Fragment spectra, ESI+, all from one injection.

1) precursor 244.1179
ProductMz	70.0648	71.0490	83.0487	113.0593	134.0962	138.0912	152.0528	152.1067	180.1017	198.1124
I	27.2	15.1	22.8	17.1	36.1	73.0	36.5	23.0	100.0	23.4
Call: Likely formula C11H17NO5 ([M+H]+, ion C11H18NO5+). Retention 243 s.
Fragment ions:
70.0648 C4H8N+
71.0490 C4H7O+
83.0487 C5H7O+
113.0593 C6H9O2+
134.0962 C9H12N+
138.0912 C8H12NO+
152.1067 C9H14NO+ (loss of C2H4O4)
180.1017 C10H14NO2+ (loss of CH2O2 + H2O)
198.1124 C10H16NO3+ (loss of CH2O2)

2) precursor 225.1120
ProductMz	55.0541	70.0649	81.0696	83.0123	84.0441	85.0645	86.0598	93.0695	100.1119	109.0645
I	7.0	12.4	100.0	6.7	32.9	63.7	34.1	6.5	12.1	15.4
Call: Small ions: 109.0645 C7H9O+, 93.0695 C7H9+, 86.0598 C4H8NO+, 85.0645 C5H9O+, 83.0123 C4H3O2+, 81.0696 C6H9+, 70.0649 C4H8N+, 55.0541 C4H7+. No formula scored well. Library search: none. Retention 278 s.

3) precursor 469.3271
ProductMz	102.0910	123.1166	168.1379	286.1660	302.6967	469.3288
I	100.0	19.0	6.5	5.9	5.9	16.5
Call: Ion formula probably C25H45N2O6+. Retention 305 s.
Fragment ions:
102.0910 C5H12NO+
123.1166 C9H15+
168.1379 C10H18NO+
469.3288 C25H45N2O6+ precursor

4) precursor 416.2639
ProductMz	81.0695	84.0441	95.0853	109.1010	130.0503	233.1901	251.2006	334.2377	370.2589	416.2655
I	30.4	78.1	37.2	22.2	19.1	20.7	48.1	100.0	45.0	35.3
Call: Likely formula C21H37NO7 ([M+H]+, ion C21H38NO7+). Likely class: Carboxylic acids and derivatives. Retention 411 s.
Ranked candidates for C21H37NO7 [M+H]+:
2-(15-carboxypentadecanoylamino)pentanedioic acid, O=C(O)CCCCCCCCCCCCCCC(=O)NC(CCC(=O)O)C(=O)O (0.21)
not listed (0.79)
Fragment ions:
81.0695 C6H9+
84.0441 C4H6NO+
95.0853 C7H11+
109.1010 C8H13+
130.0503 C5H8NO3+
233.1901 C16H25O+
251.2006 C16H27O2+
334.2377 C20H32NO3+ (loss of CH6O4)
370.2589 C20H36NO5+ (loss of CH2O2)
416.2655 C21H38NO7+ precursor

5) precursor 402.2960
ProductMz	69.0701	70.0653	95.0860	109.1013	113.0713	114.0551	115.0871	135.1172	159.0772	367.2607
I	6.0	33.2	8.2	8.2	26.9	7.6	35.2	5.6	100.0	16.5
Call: Likely formula C20H39N3O5 ([M+H]+, ion C20H40N3O5+). Retention 431 s.

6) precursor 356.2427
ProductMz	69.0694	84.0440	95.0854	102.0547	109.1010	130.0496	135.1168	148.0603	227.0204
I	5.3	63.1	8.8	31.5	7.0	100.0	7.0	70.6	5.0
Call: A weak lead: FA 14:1 amide of glutamic acid, C19H33NO5, [M+H]+. Retention 461 s.
Fragment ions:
69.0694 C5H9+
84.0440 C4H6NO+
95.0854 C7H11+
102.0547 C4H8NO2+
109.1010 C8H13+
130.0496 C5H8NO3+
135.1168 C10H15+
148.0603 C5H10NO4+

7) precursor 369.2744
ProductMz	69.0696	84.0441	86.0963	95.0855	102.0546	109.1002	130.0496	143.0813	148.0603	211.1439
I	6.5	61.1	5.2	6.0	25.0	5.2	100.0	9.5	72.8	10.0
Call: Likely the lipid FA 15:1 amide of glutamine (C20H36N2O4, [M+H]+). Retention 474 s.
Fragment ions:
69.0696 C5H9+
84.0441 C4H6NO+
86.0963 C5H12N+
95.0855 C7H11+
102.0546 C4H8NO2+
109.1002 C8H13+
130.0496 C5H8NO3+
143.0813 C6H11N2O2+
148.0603 C5H10NO4+
211.1439 C11H19N2O2+

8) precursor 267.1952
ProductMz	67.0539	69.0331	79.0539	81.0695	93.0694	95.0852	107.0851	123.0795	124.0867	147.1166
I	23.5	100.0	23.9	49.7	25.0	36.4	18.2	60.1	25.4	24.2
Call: Likely formula C16H26O3 ([M+H]+, ion C16H27O3+). Retention 523 s.
Fragment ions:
67.0539 C5H7+
69.0331 C4H5O+
79.0539 C6H7+
81.0695 C6H9+
93.0694 C7H9+
95.0852 C7H11+
107.0851 C8H11+
123.0795 C8H11O+
147.1166 C11H15+

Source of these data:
Organism or sample type: Amycolatopsis japonicum
Mass spectrometer: Orbitrap ID-X
Study design: Spatial metabolomics of Amycolatopsis japonicum on agar plates interacting with different soil bacterial strains. The design compares a strain with a deletion of the EDDS biosynthesis gene with a strain of Sp44 as interaction partners, sampled at several positions on the plate.
Preparation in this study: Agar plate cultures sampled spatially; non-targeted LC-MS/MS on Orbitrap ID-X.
Setting: agar plate
Genotype: EDDS gene deletion mutant
Study: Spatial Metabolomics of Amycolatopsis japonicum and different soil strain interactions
